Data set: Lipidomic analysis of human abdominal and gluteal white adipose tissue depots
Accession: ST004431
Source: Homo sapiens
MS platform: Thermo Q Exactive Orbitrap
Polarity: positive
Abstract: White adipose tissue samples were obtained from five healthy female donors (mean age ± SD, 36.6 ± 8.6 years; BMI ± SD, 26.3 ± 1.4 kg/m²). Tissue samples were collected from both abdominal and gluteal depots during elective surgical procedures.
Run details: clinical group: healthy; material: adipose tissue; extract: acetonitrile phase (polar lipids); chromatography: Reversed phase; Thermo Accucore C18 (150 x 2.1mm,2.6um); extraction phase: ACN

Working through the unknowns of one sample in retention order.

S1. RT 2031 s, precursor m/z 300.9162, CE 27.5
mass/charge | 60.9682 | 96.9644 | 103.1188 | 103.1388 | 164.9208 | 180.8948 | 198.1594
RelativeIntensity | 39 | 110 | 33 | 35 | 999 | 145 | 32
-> Reads as inorganic or metal-containing ion. The spectrum may be mixed.

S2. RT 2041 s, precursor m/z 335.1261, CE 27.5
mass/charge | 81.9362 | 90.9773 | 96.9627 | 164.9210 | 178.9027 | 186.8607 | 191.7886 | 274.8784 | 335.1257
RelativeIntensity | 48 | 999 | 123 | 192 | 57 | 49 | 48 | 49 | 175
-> The ion is C19H20NaO4+. Another ion of the same compound would help confirm this. Some main peaks are unassigned, so the spectrum may be mixed. The spectrum may be mixed.

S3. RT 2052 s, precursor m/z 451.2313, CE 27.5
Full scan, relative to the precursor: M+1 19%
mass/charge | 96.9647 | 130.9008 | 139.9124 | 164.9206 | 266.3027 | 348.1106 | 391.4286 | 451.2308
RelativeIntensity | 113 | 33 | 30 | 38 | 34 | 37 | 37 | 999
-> The ion is C22H36NaO8+. Another ion of the same compound would help confirm this.

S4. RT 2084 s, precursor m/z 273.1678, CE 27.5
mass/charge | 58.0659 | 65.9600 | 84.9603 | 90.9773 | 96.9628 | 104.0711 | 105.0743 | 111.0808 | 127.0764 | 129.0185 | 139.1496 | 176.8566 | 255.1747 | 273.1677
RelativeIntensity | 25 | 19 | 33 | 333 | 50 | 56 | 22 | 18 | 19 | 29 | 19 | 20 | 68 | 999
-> Reads as inorganic or metal-containing ion. This scan alone may not settle the call. The spectrum may be mixed.

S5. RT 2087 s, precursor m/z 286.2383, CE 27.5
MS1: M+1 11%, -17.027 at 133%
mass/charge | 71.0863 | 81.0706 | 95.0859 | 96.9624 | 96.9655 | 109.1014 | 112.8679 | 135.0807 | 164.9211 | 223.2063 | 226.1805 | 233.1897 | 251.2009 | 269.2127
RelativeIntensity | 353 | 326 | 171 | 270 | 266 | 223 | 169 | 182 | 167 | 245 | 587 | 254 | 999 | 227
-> Ion formula probably C16H32NO3+.
Peak assignments: 71.0863 C5H11+; 81.0706 C6H9+; 95.0859 C7H11+; 109.1014 C8H13+; 135.0807 C9H11O+; 223.2063 C15H27O+; 226.1805 C13H24NO2+; 251.2009 C16H27O2+; 269.2127 C16H29O3+

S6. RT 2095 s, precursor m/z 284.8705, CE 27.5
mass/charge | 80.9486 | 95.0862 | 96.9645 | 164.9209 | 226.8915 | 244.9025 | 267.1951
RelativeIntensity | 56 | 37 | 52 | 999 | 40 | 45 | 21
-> Reads as inorganic or metal-containing ion. The spectrum may be mixed.
